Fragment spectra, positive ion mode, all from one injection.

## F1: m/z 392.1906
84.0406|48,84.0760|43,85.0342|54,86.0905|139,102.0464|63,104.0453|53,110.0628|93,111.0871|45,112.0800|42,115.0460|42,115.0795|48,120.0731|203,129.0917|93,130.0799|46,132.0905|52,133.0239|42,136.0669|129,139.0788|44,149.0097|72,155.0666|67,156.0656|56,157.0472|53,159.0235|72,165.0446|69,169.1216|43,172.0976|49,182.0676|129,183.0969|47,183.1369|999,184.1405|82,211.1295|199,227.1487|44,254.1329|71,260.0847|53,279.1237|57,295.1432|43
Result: Fragments with one fitting formula: 156.0656 C7H10NO3+, 129.0917 C7H13O2+. No confident formula. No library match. Retention 2.9 min.

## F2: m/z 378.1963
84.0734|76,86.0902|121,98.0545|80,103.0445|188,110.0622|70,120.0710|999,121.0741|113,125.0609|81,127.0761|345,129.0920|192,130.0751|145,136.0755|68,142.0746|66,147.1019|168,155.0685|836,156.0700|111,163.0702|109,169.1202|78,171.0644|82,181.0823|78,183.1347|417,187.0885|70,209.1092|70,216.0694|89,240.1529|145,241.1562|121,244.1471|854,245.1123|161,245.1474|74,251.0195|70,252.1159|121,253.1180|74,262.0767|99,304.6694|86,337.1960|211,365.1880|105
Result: Fragments with one fitting formula: 147.1019 C7H15O3+, 127.0761 C7H11O2+. No confident formula. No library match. Retention 3.1 min.

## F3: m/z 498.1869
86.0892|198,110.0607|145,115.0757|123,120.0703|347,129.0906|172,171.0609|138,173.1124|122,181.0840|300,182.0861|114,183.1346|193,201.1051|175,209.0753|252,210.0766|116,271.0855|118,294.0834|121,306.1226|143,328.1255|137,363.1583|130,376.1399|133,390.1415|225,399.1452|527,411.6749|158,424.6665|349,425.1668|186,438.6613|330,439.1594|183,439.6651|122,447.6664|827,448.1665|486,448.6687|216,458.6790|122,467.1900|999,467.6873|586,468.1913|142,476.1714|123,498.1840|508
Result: Fragments with one fitting formula: 115.0757 C6H11O2+, 110.0607 C6H8NO+. No confident formula. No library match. Retention 3.2 min.

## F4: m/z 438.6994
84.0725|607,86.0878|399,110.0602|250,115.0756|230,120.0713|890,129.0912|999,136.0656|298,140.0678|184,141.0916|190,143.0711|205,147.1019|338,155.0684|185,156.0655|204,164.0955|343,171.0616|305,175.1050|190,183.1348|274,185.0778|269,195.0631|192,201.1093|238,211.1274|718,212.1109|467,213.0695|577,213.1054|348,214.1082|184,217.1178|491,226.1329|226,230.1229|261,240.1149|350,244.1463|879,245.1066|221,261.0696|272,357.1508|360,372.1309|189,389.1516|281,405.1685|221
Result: Fragments with one fitting formula: 147.1019 C7H15O3+, 143.0711 C7H11O3+, 141.0916 C8H13O2+, 129.0912 C7H13O2+, 115.0756 C6H11O2+, 110.0602 C6H8NO+. No confident formula. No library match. Retention 2.8 min.

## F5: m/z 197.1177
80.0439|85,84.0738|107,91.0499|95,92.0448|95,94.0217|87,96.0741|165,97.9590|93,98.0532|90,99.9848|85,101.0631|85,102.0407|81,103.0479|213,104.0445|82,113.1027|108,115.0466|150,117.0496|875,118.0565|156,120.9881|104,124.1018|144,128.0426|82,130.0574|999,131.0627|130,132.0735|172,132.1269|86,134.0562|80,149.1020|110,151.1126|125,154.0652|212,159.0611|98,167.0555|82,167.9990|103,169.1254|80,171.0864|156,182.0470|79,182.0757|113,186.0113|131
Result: Ion formula probably C11H17O3+. Some main peaks are unassigned, so the spectrum may be mixed. Retention 3.4 min.

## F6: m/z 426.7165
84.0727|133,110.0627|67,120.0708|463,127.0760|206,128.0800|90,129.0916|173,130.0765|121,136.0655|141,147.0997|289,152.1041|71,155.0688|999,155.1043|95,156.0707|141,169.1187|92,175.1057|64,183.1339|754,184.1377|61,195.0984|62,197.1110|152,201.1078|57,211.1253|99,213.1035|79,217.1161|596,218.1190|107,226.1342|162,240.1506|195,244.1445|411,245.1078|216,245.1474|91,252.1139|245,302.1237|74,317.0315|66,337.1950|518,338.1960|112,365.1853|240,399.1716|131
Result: Fragments with one fitting formula: 129.0916 C7H13O2+, 127.0760 C7H11O2+. No confident formula. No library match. Retention 3.2 min.

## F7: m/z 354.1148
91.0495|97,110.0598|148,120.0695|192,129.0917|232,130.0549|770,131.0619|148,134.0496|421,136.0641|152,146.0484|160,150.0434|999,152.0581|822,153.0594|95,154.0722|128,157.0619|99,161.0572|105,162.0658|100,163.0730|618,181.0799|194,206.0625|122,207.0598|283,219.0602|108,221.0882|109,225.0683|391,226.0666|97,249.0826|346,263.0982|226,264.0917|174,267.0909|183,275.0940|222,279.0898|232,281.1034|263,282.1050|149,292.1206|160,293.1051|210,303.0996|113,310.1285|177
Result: Fragments with one fitting formula: 129.0917 C7H13O2+. No confident formula. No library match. Retention 2.8 min.

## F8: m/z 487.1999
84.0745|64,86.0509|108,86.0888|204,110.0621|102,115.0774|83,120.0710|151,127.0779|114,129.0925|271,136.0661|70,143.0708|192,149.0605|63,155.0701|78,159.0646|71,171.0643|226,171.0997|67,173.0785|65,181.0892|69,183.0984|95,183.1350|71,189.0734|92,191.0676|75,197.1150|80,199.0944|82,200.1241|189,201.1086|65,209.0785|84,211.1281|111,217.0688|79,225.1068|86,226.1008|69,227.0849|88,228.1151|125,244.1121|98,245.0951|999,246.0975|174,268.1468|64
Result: Fragments with one fitting formula: 143.0708 C7H11O3+. No confident formula. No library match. Retention 2.8 min.

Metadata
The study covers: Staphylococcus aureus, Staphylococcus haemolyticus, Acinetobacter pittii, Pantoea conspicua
Mass spectrometer: maXis
This injection: extract: 50% methanol; material: bacterial isolate extract; method: C18 reversed phase, positive mode, maXis Impact
Project: Metabolome vs Metagenome Project
